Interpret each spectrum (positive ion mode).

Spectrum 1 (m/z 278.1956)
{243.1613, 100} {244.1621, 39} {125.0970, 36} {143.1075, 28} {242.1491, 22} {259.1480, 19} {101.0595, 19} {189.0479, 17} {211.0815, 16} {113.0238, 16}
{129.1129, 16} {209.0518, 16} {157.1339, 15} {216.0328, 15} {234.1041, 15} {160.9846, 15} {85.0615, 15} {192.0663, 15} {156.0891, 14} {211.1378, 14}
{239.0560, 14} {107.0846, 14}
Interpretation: Fragments with one fitting formula: 157.1339 C8H17N2O+, 143.1075 C8H15O2+, 129.1129 C5H13N4+. Elutes at 2.9 min.

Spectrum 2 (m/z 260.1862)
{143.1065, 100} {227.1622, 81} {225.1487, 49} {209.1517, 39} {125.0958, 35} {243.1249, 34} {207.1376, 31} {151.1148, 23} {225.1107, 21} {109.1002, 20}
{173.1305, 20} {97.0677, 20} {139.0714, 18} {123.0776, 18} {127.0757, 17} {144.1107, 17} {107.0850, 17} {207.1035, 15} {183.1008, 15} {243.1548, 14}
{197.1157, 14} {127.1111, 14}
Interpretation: Ion formula probably C13H26NO4+. Elutes at 2.9 min.

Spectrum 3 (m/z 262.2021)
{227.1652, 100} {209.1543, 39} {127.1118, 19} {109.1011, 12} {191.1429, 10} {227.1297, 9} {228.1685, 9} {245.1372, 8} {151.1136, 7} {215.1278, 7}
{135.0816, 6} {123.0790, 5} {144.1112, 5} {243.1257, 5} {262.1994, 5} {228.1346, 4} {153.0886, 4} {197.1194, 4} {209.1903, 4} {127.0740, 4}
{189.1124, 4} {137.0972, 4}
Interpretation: Likely formula C13H24O4 ([M+NH4]+, ion C13H28NO4+). This scan alone may not settle the call. (p = 0.90). Elutes at 3.0 min.
Annotated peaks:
  262.1994 = C13H28NO4+ precursor
  227.1652 = C13H23O3+ (H2O + NH3 lost)
  209.1543 = C13H21O2+ (2 H2O + NH3 lost)
  191.1429 = C13H19O+ (H9NO3 lost)
  127.1118 = C8H15O+
  109.1011 = C8H13+

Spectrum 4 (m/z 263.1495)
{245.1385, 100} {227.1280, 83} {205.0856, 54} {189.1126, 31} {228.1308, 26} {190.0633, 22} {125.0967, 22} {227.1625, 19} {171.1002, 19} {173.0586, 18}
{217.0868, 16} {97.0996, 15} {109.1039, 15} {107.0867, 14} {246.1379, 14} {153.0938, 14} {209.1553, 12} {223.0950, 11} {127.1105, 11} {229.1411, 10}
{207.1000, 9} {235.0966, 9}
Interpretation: Ion formula probably C12H23O6+. This ion alone may not settle the call. Elutes at 3.1 min.

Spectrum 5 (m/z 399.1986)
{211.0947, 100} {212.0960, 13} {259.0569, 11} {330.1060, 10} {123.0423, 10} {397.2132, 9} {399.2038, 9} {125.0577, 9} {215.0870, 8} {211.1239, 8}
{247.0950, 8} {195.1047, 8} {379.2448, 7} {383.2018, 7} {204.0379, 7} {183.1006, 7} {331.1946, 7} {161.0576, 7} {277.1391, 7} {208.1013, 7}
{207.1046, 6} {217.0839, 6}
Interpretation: Ion formula probably C18H32NaO8+. This ion alone may not settle the call. (p = 0.81). Elutes at 3.2 min.
Annotated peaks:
  211.0947 = C9H16NaO4+
  183.1006 = C10H15O3+
  161.0576 = C8H10NaO2+
  125.0577 = C5H10NaO2+
  123.0423 = C5H8NaO2+

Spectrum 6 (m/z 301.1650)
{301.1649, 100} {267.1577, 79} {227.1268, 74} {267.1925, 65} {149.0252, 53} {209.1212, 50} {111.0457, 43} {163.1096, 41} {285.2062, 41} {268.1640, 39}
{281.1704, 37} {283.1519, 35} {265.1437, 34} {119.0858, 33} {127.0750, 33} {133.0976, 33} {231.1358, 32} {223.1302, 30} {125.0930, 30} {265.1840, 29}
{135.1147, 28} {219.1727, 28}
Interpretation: Ion formula probably C15H25O6+. Much of the strong signal is not assigned to this ion. Elutes at 3.3 min.

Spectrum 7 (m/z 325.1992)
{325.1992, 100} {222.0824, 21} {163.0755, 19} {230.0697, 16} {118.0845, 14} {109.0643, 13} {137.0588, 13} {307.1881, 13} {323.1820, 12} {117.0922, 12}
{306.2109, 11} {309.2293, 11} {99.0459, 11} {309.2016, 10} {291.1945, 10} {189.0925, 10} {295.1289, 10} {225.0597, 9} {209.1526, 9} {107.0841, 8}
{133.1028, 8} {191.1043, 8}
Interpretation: Ion formula probably C16H30NaO5+. This ion alone may not settle the call. Elutes at 3.3 min.

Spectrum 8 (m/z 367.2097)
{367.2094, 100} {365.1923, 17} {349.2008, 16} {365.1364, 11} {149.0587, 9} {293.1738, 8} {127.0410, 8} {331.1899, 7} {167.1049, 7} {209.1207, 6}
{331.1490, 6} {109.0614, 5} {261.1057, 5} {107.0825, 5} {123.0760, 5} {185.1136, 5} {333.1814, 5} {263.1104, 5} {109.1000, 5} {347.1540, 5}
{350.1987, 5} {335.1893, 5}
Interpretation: Ion formula probably C18H32NaO6+. Elutes at 3.3 min.

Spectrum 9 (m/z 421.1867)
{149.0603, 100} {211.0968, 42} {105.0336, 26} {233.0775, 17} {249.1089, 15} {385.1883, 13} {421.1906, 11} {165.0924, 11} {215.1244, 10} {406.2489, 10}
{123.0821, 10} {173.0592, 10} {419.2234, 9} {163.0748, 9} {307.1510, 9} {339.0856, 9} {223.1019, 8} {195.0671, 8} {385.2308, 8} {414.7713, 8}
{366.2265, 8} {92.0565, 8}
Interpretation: [2M+H]+ of C11H14O4; best candidate, uncertain: 2-(2-Hydroxyethoxy)ethyl benzoate, O=C(OCCOCCO)c1ccccc1. This ion alone may not settle the call. (p = 0.66). Elutes at 3.4 min.
Annotated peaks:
  421.1906 = C22H29O8+ precursor
  211.0968 = C11H15O4+
  173.0592 = C11H9O2+
  163.0748 = C10H11O2+
  149.0603 = C9H9O2+
  105.0336 = C7H5O+

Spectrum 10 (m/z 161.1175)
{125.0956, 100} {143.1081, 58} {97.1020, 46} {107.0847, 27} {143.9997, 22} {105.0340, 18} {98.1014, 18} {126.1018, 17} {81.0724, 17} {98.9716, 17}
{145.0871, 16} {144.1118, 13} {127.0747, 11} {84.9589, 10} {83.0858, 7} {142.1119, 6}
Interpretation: The ion is C8H17O3+. This scan alone may not settle the call. Elutes at 3.4 min.

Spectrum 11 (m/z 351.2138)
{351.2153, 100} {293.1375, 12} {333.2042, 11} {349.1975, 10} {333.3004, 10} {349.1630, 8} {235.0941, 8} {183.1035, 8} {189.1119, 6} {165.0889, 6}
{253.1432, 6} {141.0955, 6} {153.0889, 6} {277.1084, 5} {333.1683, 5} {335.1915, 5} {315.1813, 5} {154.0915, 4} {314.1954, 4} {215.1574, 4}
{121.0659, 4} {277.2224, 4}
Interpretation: Ion formula probably C18H32NaO5+. This ion alone may not settle the call. Elutes at 3.5 min.

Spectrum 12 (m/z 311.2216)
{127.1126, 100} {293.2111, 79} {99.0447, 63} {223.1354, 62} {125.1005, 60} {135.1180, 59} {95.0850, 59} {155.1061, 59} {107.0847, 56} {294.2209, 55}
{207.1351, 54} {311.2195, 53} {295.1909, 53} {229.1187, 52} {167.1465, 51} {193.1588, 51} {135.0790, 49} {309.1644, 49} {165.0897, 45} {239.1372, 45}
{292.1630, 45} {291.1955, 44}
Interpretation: Ion formula probably C18H31O4+. Much of the strong signal is not assigned to this ion. Elutes at 3.5 min.

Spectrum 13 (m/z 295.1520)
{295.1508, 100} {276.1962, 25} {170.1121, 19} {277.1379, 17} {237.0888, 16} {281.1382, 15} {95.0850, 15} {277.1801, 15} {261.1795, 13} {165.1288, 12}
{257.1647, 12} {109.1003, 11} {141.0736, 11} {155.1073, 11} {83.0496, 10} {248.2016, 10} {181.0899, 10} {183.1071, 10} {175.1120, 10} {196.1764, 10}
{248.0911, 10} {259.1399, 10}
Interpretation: Ion formula probably C14H24NaO5+. This ion alone may not settle the call. Elutes at 3.5 min.

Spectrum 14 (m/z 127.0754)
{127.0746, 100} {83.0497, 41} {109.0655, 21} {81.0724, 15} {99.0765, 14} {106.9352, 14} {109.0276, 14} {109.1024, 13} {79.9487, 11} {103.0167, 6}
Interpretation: The ion is C7H11O2+. This scan alone may not settle the call. Elutes at 3.6 min.

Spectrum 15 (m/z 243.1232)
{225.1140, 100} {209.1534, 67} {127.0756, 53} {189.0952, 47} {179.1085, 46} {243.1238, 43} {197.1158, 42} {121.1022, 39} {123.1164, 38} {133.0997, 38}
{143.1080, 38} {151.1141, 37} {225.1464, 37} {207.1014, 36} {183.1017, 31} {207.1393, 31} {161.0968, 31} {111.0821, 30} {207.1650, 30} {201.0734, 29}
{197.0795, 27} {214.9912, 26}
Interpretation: The ion is C12H19O5+. This scan alone may not settle the call. Much of the strong signal is not assigned to this ion. Elutes at 3.6 min.

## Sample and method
Species: Homo sapiens
Mass spectrometer: maXis
Preparation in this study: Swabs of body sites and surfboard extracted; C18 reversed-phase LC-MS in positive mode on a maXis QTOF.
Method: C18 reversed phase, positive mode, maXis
Material: surfboard surface swab
Project: Surferbiome Ireland
Tags: surfer, american gut
